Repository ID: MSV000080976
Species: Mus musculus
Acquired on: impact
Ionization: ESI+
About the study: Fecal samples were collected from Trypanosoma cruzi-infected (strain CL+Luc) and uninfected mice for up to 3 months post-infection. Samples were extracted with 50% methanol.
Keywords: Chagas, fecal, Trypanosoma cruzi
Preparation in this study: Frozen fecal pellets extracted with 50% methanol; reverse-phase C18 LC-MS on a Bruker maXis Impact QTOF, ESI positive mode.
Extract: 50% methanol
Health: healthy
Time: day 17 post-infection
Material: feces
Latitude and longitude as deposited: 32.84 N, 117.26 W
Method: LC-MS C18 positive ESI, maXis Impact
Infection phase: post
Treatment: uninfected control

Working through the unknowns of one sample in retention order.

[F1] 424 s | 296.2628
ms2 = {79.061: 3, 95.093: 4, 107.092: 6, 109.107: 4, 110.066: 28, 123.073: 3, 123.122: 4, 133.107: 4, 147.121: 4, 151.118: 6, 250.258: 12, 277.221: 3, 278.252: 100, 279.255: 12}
Tentative composition C18H34NO2+.
Peak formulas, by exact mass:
m/z 278.252 C18H32NO+

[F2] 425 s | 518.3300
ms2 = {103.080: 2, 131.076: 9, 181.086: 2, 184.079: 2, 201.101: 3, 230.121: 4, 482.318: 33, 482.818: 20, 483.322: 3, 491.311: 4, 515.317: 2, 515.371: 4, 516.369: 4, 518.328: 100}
Tentative composition C26H49NO7P+. This scan alone may not settle the call.

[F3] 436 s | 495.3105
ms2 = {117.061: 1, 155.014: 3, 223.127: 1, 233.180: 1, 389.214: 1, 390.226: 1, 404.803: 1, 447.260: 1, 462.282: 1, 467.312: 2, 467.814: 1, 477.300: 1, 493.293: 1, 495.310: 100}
Ion formula C24H48O8P+; adduct and structure open. This scan alone may not settle the call.

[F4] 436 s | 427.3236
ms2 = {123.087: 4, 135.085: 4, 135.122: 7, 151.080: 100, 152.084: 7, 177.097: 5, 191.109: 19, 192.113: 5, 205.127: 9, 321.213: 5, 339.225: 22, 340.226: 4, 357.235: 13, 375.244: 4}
Tentative composition C28H43O3+. Much of the strong signal is not assigned to this ion.

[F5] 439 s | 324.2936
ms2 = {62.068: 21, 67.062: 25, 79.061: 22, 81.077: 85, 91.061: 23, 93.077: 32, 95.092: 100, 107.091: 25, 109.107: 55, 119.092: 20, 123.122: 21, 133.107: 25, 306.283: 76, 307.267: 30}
Tentative composition C20H38NO2+. This scan alone may not settle the call. Much of the strong signal is not assigned to this ion.

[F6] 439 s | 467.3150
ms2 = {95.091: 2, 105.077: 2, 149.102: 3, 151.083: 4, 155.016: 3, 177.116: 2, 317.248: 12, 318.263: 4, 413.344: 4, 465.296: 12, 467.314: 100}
Tentative composition C28H44NaO4+. This scan alone may not settle the call.

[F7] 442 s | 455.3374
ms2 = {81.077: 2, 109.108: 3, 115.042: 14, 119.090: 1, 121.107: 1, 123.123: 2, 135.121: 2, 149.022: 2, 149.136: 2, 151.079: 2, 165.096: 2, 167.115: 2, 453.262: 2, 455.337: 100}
Tentative composition C24H48NaO6+. This scan alone may not settle the call.

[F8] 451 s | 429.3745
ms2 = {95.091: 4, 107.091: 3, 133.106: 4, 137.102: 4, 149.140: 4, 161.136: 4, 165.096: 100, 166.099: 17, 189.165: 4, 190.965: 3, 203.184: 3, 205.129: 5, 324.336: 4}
Tentative composition C29H49O2+. This scan alone may not settle the call. Much of the strong signal is not assigned to this ion.

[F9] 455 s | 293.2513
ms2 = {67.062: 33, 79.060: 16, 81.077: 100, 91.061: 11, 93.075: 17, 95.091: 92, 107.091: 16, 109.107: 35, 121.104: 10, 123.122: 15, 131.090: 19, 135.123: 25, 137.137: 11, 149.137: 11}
Ion C19H33O2+, likely [M+H]+ of C19H32O2; structure open. Much of the strong signal is not assigned to this ion.

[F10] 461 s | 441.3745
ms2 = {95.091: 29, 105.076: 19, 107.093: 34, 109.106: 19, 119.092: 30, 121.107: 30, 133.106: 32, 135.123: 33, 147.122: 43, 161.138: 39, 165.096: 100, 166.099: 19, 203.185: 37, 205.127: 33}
Tentative composition C30H49O2+. Much of the strong signal is not assigned to this ion.

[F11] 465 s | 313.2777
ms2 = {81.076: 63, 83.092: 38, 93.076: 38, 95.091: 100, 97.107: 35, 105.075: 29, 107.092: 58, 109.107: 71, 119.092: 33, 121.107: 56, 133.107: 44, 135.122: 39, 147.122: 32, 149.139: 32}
Tentative composition C19H37O3+. This scan alone may not settle the call. Much of the strong signal is not assigned to this ion.

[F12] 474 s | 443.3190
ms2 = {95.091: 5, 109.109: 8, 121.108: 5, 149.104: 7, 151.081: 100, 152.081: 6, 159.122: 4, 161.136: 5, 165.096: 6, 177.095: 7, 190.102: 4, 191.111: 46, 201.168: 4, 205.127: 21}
Tentative composition C28H43O4+. This scan alone may not settle the call. Much of the strong signal is not assigned to this ion.

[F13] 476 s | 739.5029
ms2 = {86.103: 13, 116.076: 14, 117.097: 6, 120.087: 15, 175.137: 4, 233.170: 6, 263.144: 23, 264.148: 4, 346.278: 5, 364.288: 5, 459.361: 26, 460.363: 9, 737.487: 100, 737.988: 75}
Tentative composition C42H67N4O7+. This scan alone may not settle the call.

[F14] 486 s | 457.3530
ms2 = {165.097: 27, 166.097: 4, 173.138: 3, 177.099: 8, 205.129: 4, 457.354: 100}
Tentative composition C26H49O6+. This scan alone may not settle the call.

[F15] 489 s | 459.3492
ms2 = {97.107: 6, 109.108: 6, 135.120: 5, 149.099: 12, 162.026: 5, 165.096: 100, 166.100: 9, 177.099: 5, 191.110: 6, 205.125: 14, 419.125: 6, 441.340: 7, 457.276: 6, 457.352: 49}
Ion formula C29H47O4+; adduct and structure open. This scan alone may not settle the call. Much of the strong signal is not assigned to this ion.

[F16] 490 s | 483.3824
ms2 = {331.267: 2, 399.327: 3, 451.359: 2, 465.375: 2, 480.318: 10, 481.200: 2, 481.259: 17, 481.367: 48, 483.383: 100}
Tentative composition C30H52NaO3+. This scan alone may not settle the call.

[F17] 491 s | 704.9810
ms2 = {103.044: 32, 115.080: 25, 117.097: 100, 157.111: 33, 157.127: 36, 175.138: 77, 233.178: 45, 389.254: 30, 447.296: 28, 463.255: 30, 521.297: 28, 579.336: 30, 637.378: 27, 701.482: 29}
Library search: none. Formula candidates: C18H21BrF2KN4O16+ 1.00. If right, neutral C18H21BrF2N4O16, [M+K]+.

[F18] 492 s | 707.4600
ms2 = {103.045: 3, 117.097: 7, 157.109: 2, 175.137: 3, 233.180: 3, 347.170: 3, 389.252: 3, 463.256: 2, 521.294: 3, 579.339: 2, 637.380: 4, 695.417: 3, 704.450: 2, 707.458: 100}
Tentative composition C34H68NaO13+. This scan alone may not settle the call.

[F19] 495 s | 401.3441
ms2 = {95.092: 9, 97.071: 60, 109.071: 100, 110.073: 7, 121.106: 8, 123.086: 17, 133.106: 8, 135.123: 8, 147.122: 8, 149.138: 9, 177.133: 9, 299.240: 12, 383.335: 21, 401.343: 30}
Ion C27H45O2+, likely [M+H]+ of C27H44O2; structure open. Much of the strong signal is not assigned to this ion.

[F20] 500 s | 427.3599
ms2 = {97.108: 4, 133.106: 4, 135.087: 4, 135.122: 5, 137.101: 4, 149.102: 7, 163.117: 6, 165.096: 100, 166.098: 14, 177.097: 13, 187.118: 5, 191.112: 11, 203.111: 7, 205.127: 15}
Ion formula C29H47O2+; adduct and structure open. This scan alone may not settle the call. Much of the strong signal is not assigned to this ion.

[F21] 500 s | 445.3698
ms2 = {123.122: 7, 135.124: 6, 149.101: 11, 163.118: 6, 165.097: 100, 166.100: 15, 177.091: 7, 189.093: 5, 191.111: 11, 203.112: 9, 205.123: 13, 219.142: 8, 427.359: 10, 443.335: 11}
Tentative composition C29H49O3+. This scan alone may not settle the call. Much of the strong signal is not assigned to this ion.

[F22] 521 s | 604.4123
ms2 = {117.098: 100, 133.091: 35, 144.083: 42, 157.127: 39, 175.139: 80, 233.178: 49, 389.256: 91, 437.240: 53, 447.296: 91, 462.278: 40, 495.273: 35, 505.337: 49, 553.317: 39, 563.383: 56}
Tentative composition C28H62NO10S+. This spectrum alone may not be enough to confirm it.

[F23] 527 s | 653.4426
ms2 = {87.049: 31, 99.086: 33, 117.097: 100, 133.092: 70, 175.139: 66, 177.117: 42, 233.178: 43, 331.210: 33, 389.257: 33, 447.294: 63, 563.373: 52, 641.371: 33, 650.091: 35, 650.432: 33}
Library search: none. Formula: undetermined.

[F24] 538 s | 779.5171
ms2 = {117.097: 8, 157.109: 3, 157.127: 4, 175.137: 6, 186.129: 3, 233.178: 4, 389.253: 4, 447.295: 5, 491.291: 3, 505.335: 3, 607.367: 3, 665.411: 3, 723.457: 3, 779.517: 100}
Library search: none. Formula: undetermined. Precursor loses C4H8 to 723.457.

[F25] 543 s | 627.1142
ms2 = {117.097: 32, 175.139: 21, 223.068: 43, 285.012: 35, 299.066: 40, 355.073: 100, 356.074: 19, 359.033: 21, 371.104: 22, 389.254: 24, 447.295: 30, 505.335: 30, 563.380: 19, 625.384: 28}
Reads as siloxane background ion.

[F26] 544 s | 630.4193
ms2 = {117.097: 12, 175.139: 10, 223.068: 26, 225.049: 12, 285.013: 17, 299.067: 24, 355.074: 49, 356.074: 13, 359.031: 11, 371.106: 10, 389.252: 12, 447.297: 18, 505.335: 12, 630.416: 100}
Reads as siloxane background ion.

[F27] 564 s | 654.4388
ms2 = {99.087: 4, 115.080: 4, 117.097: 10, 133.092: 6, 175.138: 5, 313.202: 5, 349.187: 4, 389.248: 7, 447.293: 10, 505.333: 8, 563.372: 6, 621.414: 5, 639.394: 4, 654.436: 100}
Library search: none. Formula: undetermined. Precursor loses C3H9NO2 to 563.372.

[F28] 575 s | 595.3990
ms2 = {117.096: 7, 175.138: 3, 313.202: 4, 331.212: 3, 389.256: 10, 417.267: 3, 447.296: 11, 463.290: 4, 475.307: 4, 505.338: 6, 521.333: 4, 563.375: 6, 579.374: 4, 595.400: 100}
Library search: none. Formula: undetermined. Precursor loses CH4O to 563.375.

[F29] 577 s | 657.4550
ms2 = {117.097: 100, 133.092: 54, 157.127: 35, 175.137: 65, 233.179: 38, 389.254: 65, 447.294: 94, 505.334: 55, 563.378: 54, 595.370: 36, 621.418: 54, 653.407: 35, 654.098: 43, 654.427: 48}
Tentative composition C34H66NaO10+. This spectrum alone may not be enough to confirm it.
